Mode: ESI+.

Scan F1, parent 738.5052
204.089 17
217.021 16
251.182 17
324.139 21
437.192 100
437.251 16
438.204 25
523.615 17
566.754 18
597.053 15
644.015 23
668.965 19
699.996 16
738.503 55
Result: Best ion formula, uncertain: C41H73NO8P+. A better scan would help confirm this. Retention time: 6.2 min.

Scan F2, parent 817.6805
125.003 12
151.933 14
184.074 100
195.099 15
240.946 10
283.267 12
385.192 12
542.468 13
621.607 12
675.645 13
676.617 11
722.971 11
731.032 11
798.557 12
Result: Fragment formulas: 542.468 C32H65NO3P+, 184.074 C5H15NO4P+. Probably PC O-38:2, C46H90NO7P, as [M+NH4]+. Estimated probability 0.75. Retention time: 7.4 min.

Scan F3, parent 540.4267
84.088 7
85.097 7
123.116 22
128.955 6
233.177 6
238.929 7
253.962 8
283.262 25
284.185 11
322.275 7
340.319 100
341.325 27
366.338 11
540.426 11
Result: Main product ions: 340.319 C21H42NO2+, 283.262 C18H35O2+. Best ion formula, uncertain: C31H58NO6+. Estimated probability 0.86. Retention time: 7.8 min.

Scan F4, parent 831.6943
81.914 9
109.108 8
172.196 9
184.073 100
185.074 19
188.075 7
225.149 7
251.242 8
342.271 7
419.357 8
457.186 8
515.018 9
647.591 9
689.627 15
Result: Peaks explained: 225.149 C13H21O3+, 184.073 C5H15NO4P+. Best ion formula, uncertain: C47H96N2O7P+. Estimated probability 0.75. Retention time: 7.9 min.

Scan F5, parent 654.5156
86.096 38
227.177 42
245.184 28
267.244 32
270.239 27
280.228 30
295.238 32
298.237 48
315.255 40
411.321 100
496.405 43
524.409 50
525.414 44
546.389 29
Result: Low-mass fragments fit 86.096 C5H12N+. Often a marker: 86.096 (leucine or isoleucine immonium); isomers are possible. No confident formula. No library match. Retention time: 8.2 min.

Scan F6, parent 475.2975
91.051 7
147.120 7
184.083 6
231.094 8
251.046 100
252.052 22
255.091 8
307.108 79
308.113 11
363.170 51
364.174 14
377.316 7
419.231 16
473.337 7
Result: Assigned ions: 363.170 C20H28O4P+, 307.108 C16H20O4P+, 251.046 C12H12O4P+. [M+H]+ of C28H43O4P; best candidate, uncertain: bis(2,4-ditert-butylphenyl) hydrogen phosphate, CC(C)(C)c1ccc(OP(=O)(O)Oc2ccc(C(C)(C)C)cc2C(C)(C)C)c(C(C)(C)C)c1. Estimated probability 0.66. Retention time: 8.2 min.
Structure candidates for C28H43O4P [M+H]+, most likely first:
- bis(2,4-ditert-butylphenyl) hydrogen phosphate, CC(C)(C)c1ccc(OP(=O)(O)Oc2ccc(C(C)(C)C)cc2C(C)(C)C)c(C(C)(C)C)c1: 0.66
- other: 0.34

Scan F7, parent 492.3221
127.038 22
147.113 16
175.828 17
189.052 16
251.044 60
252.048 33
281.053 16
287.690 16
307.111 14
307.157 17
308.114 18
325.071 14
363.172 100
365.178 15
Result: Best ion formula, uncertain: C30H42N3O3+. A better scan would help confirm this. Estimated probability 0.75. Retention time: 8.2 min.

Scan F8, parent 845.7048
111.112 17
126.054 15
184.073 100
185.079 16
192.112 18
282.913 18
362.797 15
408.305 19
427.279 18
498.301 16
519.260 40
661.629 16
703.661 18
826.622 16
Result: Best ion formula, uncertain: C48H98N2O7P+. A better scan would help confirm this. Retention time: 8.3 min.

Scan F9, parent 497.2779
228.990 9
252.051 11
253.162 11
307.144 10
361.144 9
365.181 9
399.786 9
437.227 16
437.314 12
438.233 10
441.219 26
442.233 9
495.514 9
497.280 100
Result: Best ion formula, uncertain: C28H43NaO4P+. This ion alone may not settle the call. Retention time: 8.3 min.

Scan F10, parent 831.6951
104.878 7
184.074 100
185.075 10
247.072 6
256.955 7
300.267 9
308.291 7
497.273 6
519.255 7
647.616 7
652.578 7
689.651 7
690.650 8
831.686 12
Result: Assigned ions: 690.650 C41H89NO4P+, 300.267 C21H34N+, 184.074 C5H15NO4P+. Best ion formula, uncertain: C47H96N2O7P+. Estimated probability 0.75. Retention time: 8.3 min.

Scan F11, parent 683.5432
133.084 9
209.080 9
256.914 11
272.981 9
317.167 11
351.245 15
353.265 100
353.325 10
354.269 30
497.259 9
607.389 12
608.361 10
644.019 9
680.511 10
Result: Composition C38H76NaO8+; not identified further. A better scan would help confirm this. Estimated probability 0.91. Retention time: 8.4 min.

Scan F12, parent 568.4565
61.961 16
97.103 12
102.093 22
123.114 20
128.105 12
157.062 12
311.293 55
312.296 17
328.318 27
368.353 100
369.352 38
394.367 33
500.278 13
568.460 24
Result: Best ion formula, uncertain: C33H62NO6+. A better scan would help confirm this. Retention time: 8.5 min.

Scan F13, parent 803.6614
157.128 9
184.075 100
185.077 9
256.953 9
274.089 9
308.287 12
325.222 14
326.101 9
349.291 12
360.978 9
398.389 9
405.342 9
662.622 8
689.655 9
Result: Assigned ions: 662.622 C39H85NO4P+, 349.291 C26H37+. Best ion formula, uncertain: C45H92N2O7P+. Retention time: 8.5 min.

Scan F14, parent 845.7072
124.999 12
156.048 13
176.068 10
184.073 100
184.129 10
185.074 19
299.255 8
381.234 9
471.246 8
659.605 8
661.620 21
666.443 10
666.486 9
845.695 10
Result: Assigned ions: 661.620 C42H81N2O3+, 184.073 C5H15NO4P+. Tentatively the lipid PC O-40:2 (C48H94NO7P, [M+NH4]+). Estimated probability 0.58. Retention time: 8.7 min.

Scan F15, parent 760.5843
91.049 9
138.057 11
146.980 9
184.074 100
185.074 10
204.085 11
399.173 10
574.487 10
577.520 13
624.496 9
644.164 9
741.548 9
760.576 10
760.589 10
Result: Peaks explained: 577.520 C37H69O4+, 204.085 C8H14NO5+, 184.074 C5H15NO4P+. Probably PC 34:1, C42H82NO8P, as [M+H]+. Estimated probability 0.75. Retention time: 9.2 min.

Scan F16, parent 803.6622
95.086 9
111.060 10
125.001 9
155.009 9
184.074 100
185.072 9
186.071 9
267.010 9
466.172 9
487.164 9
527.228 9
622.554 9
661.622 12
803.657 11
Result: Assigned ions: 184.074 C5H15NO4P+, 155.009 C5H3N2O4+, 95.086 C7H11+. Best ion formula, uncertain: C45H92N2O7P+. Retention time: 9.2 min.

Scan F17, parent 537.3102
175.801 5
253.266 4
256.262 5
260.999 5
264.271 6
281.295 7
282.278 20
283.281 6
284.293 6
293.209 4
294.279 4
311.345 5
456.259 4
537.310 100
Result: Best ion formula, uncertain: C33H42N2NaO3+. This ion alone may not settle the call. Retention time: 9.5 min.

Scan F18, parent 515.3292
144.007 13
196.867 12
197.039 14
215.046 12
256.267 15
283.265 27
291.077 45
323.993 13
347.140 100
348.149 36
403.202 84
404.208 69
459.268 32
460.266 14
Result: Losses from the precursor: C4H8 to 459.268. Fragment formulas: 403.202 C23H32O4P+, 347.140 C19H24O4P+, 291.077 C15H16O4P+. Best ion formula, uncertain: C31H48O4P+. Estimated probability 0.54. Retention time: 9.6 min.

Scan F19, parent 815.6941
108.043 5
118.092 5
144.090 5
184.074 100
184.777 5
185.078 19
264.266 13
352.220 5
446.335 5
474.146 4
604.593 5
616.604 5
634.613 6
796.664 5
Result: Fragment formulas: 634.613 C41H80NO3+, 616.604 C41H78NO2+. Tentatively the lipid SM 42:1;O2 (C47H95N2O6P, [M+H]+). Estimated probability 0.61. Retention time: 9.6 min.

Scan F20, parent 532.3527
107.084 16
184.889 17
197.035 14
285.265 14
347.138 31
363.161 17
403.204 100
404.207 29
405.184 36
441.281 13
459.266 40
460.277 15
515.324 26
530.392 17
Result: Losses from the precursor: NH3 to 515.324. Best ion formula, uncertain: C33H46N3O3+. A better scan would help confirm this. Estimated probability 0.81. Retention time: 9.6 min.

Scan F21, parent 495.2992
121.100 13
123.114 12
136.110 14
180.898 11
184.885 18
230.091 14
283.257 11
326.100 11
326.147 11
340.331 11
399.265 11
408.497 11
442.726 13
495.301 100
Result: Composition C29H45NaO3P+; not identified further. This ion alone may not settle the call. Retention time: 9.8 min.

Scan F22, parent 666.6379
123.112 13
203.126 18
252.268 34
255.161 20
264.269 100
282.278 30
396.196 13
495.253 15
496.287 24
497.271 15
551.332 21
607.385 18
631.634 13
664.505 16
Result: Probably Cer 42:1;O3, C42H83NO4, as [M+H]+. Retention time: 9.8 min.

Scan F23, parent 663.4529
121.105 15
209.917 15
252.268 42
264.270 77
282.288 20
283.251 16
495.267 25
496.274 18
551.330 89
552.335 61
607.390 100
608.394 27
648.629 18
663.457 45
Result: Losses from the precursor: C4H8 to 607.390. Fragment formulas: 607.390 C38H56O4P+, 551.330 C34H48O4P+. Likely formula C42H63O4P ([M+H]+, ion C42H64O4P+). Retention time: 10.1 min.

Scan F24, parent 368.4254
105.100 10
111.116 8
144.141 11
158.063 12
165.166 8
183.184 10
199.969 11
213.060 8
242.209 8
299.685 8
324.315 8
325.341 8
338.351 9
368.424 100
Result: Best ion formula, uncertain: C25H54N+. A better scan would help confirm this. Retention time: 10.2 min.

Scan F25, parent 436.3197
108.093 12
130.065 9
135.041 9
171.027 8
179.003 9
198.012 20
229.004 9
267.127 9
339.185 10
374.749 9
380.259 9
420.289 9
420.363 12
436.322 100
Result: Losses from the precursor: C4H8 to 380.259. Low-mass fragments fit 130.065 C9H8N+. Often a marker: 130.065 (indole methylene); isomers are possible. No confident formula. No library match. Retention time: 10.2 min.

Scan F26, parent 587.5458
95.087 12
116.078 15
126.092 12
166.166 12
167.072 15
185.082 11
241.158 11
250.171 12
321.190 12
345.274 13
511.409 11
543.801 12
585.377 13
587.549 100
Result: Best ion formula, uncertain: C36H72N2NaO2+. This ion alone may not settle the call. Retention time: 10.2 min.

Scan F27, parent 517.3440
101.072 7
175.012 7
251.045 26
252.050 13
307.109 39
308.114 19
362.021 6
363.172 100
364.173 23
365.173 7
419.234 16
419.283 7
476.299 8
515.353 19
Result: Best ion formula, uncertain: C31H50O4P+. This ion alone may not settle the call. Estimated probability 0.66. Retention time: 10.4 min.

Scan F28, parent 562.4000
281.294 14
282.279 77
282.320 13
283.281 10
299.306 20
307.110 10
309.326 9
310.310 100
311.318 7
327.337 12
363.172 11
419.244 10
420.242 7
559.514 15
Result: Main product ions: 363.172 C20H28O4P+, 310.310 C20H40NO+, 282.279 C18H36NO+. Best ion formula, uncertain: C33H57NO4P+. Estimated probability 0.52. Retention time: 10.4 min.
Structure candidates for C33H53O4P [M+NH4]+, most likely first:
- bis(2,4-ditert-butylphenyl) pentyl phosphate, CCCCCOP(=O)(Oc1ccc(C(C)(C)C)cc1C(C)(C)C)Oc1ccc(C(C)(C)C)cc1C(C)(C)C: 0.12
- other: 0.88

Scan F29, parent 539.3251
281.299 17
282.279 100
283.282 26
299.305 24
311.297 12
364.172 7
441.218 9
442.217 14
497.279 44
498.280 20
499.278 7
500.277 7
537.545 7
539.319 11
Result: Losses from the precursor: C3H6 to 497.279. Best ion formula, uncertain: C31H49NaO4P+. This ion alone may not settle the call. Much of the strong signal is not assigned to this ion. Retention time: 10.4 min.

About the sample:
Organism listed for the study: Homo sapiens
Instrument: maXis
Preparation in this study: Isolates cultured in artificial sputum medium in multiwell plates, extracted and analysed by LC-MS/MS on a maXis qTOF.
Material: culture
Medium: artificial sputum medium
Project: CF Strains ASM Media
Tags: Cystic Fibrosis, isolates, pathogen
